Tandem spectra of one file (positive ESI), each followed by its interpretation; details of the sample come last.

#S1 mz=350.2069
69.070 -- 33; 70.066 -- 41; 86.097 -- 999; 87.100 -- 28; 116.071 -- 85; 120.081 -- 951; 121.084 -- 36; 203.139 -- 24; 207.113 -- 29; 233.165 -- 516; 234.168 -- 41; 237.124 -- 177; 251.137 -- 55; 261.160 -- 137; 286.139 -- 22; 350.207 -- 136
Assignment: [M+H]+ of C18H27N3O4; a weak lead is Phe-Ile-Ala, CCC(C)C(NC(=O)C(N)Cc1ccccc1)C(=O)NC(C)C(=O)O or something close to it. Class: Polypeptides. Elutes at 1.8 min.
Peaks:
350.207 = C18H28N3O4+ (precursor)
261.160 = C15H21N2O2+ loss of C3H7NO2
237.124 = C12H17N2O3+ loss of C6H11NO
233.165 = C14H21N2O+ loss of C4H7NO3
120.081 = C8H10N+
116.071 = C5H10NO2+
86.097 = C5H12N+
70.066 = C4H8N+
Ranked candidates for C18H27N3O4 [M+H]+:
Phe-Ile-Ala, CCC(C)C(NC(=O)C(N)Cc1ccccc1)C(=O)NC(C)C(=O)O 7%
Leu-Phe-Ala, CC(C)CC(N)C(=O)NC(Cc1ccccc1)C(=O)NC(C)C(=O)O 6%
Ile-Phe-Ala, CCC(C)C(N)C(=O)NC(Cc1ccccc1)C(=O)NC(C)C(=O)O 4%
Phe-Ala-Ile, CCC(C)C(NC(=O)C(C)NC(=O)C(N)Cc1ccccc1)C(=O)O 3%
other 80%

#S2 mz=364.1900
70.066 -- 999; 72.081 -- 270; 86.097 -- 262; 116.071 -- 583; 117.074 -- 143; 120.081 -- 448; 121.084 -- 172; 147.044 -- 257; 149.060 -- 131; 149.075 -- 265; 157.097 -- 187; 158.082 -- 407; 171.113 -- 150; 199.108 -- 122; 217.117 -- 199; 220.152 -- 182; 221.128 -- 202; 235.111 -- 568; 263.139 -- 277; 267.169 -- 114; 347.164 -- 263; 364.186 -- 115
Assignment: Ion formula probably C15H30N3O5S+. Elutes at 1.8 min.
Peaks:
347.164 = C15H27N2O5S+ loss of NH3
263.139 = C14H19N2O3+ loss of CH11NO2S
235.111 = C9H19N2O3S+ loss of C6H11NO2
221.128 = C12H17N2O2+ loss of C3H13NO3S
217.117 = C9H17N2O4+ loss of C6H13NOS
199.108 = C9H15N2O3+ loss of C6H15NO2S
171.113 = C8H15N2O2+ loss of C7H15NO3S
158.082 = C7H12NO3+
157.097 = C7H13N2O2+
149.075 = C5H13N2OS+
149.060 = C9H9O2+
147.044 = C9H7O2+
120.081 = C8H10N+
116.071 = C5H10NO2+
86.097 = C5H12N+
72.081 = C4H10N+
70.066 = C4H8N+

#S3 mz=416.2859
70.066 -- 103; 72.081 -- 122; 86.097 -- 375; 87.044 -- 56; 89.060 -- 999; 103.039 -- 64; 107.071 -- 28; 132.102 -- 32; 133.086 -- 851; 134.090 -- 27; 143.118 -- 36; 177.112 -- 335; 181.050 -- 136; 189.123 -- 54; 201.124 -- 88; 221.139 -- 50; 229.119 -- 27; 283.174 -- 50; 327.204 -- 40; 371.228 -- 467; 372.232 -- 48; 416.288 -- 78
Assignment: Ion formula probably C18H42NO9+. Class: Organooxygen compounds. Elutes at 1.8 min.
Peaks:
416.288 = C18H42NO9+ (precursor)
371.228 = C16H35O9+ loss of C2H7N
283.174 = C12H27O7+ loss of C6H15NO2
221.139 = C10H21O5+ loss of C8H21NO4
181.050 = C9H9O4+
177.112 = C8H17O4+
133.086 = C6H13O3+
103.039 = C4H7O3+
89.060 = C4H9O2+
87.044 = C4H7O2+

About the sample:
Source given for the study: environmental samples
MS platform: Q Exactive
Preparation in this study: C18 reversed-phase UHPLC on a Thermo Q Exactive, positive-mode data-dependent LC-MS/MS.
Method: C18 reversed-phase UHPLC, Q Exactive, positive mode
Project: EMP 500 Metabolomics
